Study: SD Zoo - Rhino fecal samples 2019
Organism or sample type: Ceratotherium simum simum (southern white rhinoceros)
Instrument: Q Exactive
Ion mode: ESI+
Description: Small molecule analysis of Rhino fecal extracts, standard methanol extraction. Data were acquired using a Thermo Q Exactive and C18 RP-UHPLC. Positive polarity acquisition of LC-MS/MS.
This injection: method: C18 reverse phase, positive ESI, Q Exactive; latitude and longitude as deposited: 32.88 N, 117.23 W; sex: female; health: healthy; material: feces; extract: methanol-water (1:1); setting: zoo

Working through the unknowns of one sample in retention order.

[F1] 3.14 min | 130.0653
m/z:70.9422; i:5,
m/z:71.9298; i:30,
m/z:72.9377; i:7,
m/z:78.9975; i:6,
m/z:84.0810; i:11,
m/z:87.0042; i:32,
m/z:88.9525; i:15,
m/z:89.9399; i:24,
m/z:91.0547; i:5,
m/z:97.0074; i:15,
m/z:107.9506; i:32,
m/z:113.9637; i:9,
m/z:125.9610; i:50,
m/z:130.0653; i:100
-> Tentative composition C9H8N+. Some main peaks are unassigned, so the spectrum may be mixed.

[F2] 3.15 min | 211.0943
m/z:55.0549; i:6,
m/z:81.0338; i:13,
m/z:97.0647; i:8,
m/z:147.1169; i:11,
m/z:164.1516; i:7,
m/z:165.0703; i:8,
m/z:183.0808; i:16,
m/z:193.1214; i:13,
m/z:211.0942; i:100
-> Ion formula C9H16NaO4+; adduct and structure open. This scan alone may not settle the call.

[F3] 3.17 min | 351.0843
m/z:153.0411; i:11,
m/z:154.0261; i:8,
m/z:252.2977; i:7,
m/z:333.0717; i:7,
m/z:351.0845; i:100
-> Tentative composition C18H16NaO6+. This scan alone may not settle the call.

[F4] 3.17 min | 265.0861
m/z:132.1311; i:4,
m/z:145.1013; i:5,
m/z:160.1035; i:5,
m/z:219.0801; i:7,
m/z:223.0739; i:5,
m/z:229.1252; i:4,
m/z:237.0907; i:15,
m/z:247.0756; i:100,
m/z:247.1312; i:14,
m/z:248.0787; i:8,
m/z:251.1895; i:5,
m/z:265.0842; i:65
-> Mass differences fit H2O to 247.0756, CO to 237.0907. Formula candidates: C17H13O3+ (43% of fragment height). If C17H13O3+: fragments: 247.0756 C17H11O2+, 237.0907 C16H13O2+, 219.0801 C16H11O+.

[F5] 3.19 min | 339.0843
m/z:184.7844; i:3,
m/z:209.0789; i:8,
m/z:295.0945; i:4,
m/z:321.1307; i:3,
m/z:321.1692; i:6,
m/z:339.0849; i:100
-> Tentative composition C17H16NaO6+. This scan alone may not settle the call.

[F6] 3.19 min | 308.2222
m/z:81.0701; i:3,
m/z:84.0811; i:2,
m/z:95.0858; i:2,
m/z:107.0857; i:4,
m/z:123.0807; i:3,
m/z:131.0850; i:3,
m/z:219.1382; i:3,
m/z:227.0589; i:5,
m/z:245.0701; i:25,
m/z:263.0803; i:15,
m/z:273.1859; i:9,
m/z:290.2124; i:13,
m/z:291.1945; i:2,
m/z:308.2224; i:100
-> Tentative composition C18H30NO3+.

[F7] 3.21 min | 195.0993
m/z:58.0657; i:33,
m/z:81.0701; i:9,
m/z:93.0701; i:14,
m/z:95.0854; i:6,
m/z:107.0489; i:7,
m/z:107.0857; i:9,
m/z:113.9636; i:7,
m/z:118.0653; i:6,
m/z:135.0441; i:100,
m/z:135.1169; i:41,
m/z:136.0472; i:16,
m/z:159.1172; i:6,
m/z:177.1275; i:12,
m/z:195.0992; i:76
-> Tentative composition C9H16NaO3+. The call may need more than this one scan.

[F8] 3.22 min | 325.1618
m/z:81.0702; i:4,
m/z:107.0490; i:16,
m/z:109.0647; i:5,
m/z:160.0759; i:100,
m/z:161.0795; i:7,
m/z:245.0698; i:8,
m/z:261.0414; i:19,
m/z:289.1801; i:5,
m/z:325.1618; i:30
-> Tentative composition C15H26NaO6+. This scan alone may not settle the call. Some main peaks are unassigned, so the spectrum may be mixed.

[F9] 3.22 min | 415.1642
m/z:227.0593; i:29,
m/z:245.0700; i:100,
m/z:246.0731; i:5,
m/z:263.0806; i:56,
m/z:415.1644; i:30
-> Formula candidates: C16H33O8P2+ (95% of fragment height). The first would be C16H32O8P2 as [M+H]+. If C16H33O8P2+: fragment formulas: 263.0806 C7H21O6P2+, 245.0700 C7H19O5P2+, 227.0593 C7H17O4P2+.

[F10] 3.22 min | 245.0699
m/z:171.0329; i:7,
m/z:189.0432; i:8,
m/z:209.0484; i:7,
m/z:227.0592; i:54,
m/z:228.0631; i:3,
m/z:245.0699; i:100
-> Likely metal adduct ion. (p = 0.92)

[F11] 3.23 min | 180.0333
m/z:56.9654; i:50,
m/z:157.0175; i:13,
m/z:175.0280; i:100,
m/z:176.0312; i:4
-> Likely calcium adduct ion: CaC7H10NO2+. (p = 0.60)

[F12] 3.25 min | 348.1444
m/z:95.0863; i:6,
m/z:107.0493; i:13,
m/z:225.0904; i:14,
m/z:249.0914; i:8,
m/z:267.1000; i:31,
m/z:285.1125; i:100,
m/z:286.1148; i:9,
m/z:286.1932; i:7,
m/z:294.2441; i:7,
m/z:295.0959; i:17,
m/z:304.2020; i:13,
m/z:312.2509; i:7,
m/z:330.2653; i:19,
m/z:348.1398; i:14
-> Tentative composition C18H22NO6+. This scan alone may not settle the call. (p = 0.72).
Peak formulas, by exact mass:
295.0959 = C18H15O4+ (2 H2O + NH3 lost)
285.1125 = C17H17O4+ (CH5NO2 lost)
249.0914 = C17H13O2+ (CH9NO4 lost)
225.0904 = C15H13O2+ (C3H9NO4 lost)
107.0493 = C7H7O+
95.0863 = C7H11+

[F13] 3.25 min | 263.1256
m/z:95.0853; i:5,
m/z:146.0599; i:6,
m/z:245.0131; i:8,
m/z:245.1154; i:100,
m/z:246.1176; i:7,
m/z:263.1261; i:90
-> Tentative composition C13H20NaO4+. (p = 0.54).
Peak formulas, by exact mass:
263.1261 = C13H20NaO4+ (precursor)
245.1154 = C13H18NaO3+ (H2O lost)
95.0853 = C7H11+ (C6H9NaO4 lost)

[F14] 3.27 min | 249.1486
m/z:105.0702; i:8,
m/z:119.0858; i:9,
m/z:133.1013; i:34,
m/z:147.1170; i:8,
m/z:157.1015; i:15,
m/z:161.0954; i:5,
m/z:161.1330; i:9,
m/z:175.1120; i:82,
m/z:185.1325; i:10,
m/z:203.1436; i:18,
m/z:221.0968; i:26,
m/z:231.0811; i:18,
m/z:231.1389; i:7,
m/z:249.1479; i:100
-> C15H21O3+; most likely C15H20O3 as [M+H]+. No structure assigned. Likely class: Prenol lipids. (p = 0.88).
Peak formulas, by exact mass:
249.1479 = C15H21O3+ (precursor)
231.1389 = C15H19O2+ (H2O lost)
203.1436 = C14H19O+ (CH2O2 lost)
185.1325 = C14H17+ (CH2O2 + H2O lost)
175.1120 = C12H15O+ (C3H6O2 lost)
161.1330 = C12H17+ (C3H4O3 lost)
161.0954 = C11H13O+ (C4H8O2 lost)
157.1015 = C12H13+ (C3H8O3 lost)
147.1170 = C11H15+ (C4H6O3 lost)
133.1013 = C10H13+ (C5H8O3 lost)
119.0858 = C9H11+ (C6H10O3 lost)
105.0702 = C8H9+ (C7H12O3 lost)
Structure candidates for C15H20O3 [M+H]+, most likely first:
Terrecyclic Acid, C=C1C(=O)CC2C3CCC(C(=O)O)C12CC3(C)C: 0.10
CC1=C2CC3OC3(C)C2CC2C(C1)OC(=O)C2C: 0.07
not listed: 0.83

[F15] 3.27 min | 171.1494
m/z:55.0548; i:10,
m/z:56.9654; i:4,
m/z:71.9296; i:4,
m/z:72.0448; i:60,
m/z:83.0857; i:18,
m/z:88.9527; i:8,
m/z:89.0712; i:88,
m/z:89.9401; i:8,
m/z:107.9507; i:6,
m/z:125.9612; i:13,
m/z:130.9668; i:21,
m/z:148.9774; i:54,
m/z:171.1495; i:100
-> [M+H]+ of C9H18N2O; best candidate, uncertain: 3-Cyclohexyl-1,1-dimethylurea, CN(C)C(=O)NC1CCCCC1. (p = 0.59).
Peak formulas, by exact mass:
171.1495 = C9H19N2O+ (precursor)
89.0712 = C3H9N2O+ (C6H10 lost)
83.0857 = C6H11+ (C3H8N2O lost)
72.0448 = C3H6NO+ (C6H13N lost)
55.0548 = C4H7+ (C5H12N2O lost)
Structure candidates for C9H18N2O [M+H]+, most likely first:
3-Cyclohexyl-1,1-dimethylurea, CN(C)C(=O)NC1CCCCC1: 0.59
not listed: 0.41

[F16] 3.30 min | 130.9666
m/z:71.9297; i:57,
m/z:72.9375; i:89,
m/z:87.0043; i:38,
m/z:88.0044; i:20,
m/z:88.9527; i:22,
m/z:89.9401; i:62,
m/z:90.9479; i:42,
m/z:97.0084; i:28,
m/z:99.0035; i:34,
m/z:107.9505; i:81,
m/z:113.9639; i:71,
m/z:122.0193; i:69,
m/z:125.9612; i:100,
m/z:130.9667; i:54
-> Likely iron adduct ion: FeC2H5NO2+. (p = 0.97)

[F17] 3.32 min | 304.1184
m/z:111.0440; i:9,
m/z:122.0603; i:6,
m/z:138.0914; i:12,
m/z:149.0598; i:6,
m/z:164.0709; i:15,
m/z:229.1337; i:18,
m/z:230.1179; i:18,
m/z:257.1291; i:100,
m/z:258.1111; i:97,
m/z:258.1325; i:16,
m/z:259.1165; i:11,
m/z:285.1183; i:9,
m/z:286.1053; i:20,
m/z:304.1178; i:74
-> Mass differences fit C2H2O3 to 230.1179. Low-mass fragments fit 138.0914 C8H12NO+, 122.0603 C7H8NO+, 111.0440 C6H7O2+.

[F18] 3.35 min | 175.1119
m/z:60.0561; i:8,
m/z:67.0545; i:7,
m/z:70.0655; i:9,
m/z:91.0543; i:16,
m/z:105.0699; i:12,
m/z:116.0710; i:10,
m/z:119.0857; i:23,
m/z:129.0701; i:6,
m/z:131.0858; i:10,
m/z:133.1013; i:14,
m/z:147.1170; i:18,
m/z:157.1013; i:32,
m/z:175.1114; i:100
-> Mass differences fit H2O to 157.1013, CO to 147.1170, C2H2O to 133.1013, C2H6O to 129.0701. Low-mass fragments fit 157.1013 C12H13+, 147.1170 C11H15+, 133.1013 C10H13+, 131.0858 C10H11+, 129.0701 C10H9+, 119.0857 C9H11+, 105.0699 C8H9+, 91.0543 C7H7+, 67.0545 C5H7+. Often a marker: 91.0543 (benzyl or tropylium); isomers are possible.

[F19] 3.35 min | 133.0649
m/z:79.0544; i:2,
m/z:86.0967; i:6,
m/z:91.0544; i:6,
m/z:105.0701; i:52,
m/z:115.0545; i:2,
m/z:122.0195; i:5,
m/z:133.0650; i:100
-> Mass differences fit CO to 105.0701, C2H2O to 91.0544. Low-mass fragments fit 105.0701 C8H9+, 91.0544 C7H7+, 86.0967 C5H12N+.

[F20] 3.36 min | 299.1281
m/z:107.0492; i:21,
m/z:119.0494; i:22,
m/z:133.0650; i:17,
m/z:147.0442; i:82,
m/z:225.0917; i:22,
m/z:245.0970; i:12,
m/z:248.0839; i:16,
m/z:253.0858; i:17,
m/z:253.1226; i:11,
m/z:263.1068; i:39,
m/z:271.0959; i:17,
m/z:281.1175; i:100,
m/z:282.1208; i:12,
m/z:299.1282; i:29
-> [M+H]+ of C18H18O4, probably Enterolactone, O=C1OCC(Cc2cccc(O)c2)C1Cc1cccc(O)c1. (p = 0.74).
Peak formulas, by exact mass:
299.1282 = C18H19O4+ (precursor)
281.1175 = C18H17O3+ (H2O lost)
271.0959 = C16H15O4+ (C2H4 lost)
263.1068 = C18H15O2+ (2 H2O lost)
253.1226 = C17H17O2+ (CH2O2 lost)
253.0858 = C16H13O3+ (C2H6O lost)
248.0839 = C17H12O2+•
245.0970 = C18H13O+ (3 H2O lost)
225.0917 = C15H13O2+ (C3H6O2 lost)
147.0442 = C9H7O2+ (C9H12O2 lost)
133.0650 = C9H9O+ (C9H10O3 lost)
119.0494 = C8H7O+ (C10H12O3 lost)
107.0492 = C7H7O+ (piece *Cc1cccc(O)c1)
Structure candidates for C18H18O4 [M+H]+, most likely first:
Enterolactone, O=C1OCC(Cc2cccc(O)c2)C1Cc1cccc(O)c1: 0.74
not listed: 0.26

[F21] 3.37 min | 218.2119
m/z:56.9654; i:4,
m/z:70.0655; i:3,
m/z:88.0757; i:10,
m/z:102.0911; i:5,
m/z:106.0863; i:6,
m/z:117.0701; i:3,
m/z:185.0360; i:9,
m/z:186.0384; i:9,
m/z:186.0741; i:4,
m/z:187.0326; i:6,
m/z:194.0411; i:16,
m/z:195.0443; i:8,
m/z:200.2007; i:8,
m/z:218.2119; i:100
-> Ion formula C12H28NO2+; adduct and structure open.

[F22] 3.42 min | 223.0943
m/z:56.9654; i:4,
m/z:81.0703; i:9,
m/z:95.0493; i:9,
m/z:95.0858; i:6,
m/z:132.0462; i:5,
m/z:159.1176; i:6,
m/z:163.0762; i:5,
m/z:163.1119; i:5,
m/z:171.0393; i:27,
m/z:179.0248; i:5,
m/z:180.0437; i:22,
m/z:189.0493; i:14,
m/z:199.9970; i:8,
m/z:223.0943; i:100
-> Tentative composition C10H16NaO4+.

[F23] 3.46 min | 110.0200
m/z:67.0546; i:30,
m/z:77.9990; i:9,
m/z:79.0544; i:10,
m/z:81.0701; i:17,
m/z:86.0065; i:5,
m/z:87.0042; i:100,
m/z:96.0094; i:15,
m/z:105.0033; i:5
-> Unassigned.

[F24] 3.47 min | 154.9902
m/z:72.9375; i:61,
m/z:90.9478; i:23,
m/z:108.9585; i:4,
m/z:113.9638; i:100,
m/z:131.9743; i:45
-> Likely inorganic or metal-containing ion. (p = 0.80)

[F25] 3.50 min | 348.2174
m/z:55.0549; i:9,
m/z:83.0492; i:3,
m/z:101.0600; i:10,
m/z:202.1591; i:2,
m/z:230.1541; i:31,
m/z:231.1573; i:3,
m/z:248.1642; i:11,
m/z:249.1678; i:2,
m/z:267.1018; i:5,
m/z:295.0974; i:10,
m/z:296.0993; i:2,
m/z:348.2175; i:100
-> Tentative composition C20H30NO4+. (p = 0.89).
Peak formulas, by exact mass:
348.2175 = C20H30NO4+ (precursor)
248.1642 = C15H22NO2+ (C5H8O2 lost)
230.1541 = C15H20NO+ (C5H10O3 lost)
202.1591 = C14H20N+ (C6H10O4 lost)
101.0600 = C5H9O2+
83.0492 = C5H7O+
55.0549 = C4H7+
Structure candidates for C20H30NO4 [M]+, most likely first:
O=C(O)CCCCCCCC=Cc1cccc[n+]1CCCCC(=O)O (in silico): 0.13
O=C(O)CCCCCCCC=Cc1ccc[n+](CCCCC(=O)O)c1 (in silico): 0.04
not listed: 0.83

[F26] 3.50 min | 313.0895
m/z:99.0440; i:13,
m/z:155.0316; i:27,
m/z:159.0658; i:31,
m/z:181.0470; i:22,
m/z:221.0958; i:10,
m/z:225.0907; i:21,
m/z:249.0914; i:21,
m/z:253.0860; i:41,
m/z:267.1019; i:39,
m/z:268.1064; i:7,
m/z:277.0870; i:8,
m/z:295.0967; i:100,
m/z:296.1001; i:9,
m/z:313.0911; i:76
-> C12H18NaO8+; most likely C12H18O8 as [M+Na]+. No structure assigned. Some main peaks are unassigned, so the spectrum may be mixed.

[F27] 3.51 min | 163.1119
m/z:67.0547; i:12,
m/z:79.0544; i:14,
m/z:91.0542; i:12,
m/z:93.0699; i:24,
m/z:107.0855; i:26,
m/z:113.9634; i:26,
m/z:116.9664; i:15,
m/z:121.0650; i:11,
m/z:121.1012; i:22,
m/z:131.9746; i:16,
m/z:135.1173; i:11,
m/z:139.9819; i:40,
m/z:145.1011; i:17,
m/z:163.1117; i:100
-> Ion formula C11H15O+; adduct and structure open. (p = 1.00).
Peak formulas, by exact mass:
163.1117 = C11H15O+ (precursor)
145.1011 = C11H13+ (H2O lost)
135.1173 = C10H15+ (CO lost)
121.1012 = C9H13+ (C2H2O lost)
121.0650 = C8H9O+ (C3H6 lost)
107.0855 = C8H11+ (C3H4O lost)
93.0699 = C7H9+ (C4H6O lost)
91.0542 = C7H7+ (C4H8O lost)
79.0544 = C6H7+ (C5H8O lost)
67.0547 = C5H7+ (C6H8O lost)

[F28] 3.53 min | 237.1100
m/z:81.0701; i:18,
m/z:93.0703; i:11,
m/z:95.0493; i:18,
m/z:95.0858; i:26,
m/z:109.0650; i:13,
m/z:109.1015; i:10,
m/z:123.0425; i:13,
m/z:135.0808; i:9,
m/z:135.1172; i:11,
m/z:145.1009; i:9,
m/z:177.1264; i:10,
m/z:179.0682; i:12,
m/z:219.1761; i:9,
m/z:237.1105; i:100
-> Tentative composition C11H18NaO4+. The call may need more than this one scan. (p = 0.65).
Peak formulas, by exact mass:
237.1105 = C11H18NaO4+ (precursor)
179.0682 = C8H12NaO3+ (C3H6O lost)
145.1009 = C11H13+ (H5NaO4 lost)
135.1172 = C10H15+ (CH3NaO4 lost)
135.0808 = C9H11O+ (C2H7NaO3 lost)
123.0425 = C5H8NaO2+ (C6H10O2 lost)
109.1015 = C8H13+ (C3H5NaO4 lost)
109.0650 = C7H9O+ (C4H9NaO3 lost)
95.0858 = C7H11+ (C4H7NaO4 lost)
95.0493 = C6H7O+ (C5H11NaO3 lost)
93.0703 = C7H9+ (C4H9NaO4 lost)
81.0701 = C6H9+ (C5H9NaO4 lost)

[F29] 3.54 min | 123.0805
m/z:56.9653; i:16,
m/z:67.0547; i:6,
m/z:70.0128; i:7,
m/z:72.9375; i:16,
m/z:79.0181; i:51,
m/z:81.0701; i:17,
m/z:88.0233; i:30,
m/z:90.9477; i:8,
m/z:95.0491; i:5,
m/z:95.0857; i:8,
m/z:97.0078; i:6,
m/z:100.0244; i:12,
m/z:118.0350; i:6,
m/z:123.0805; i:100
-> C8H11O+; most likely C8H10O as [M+H]+. No structure assigned.
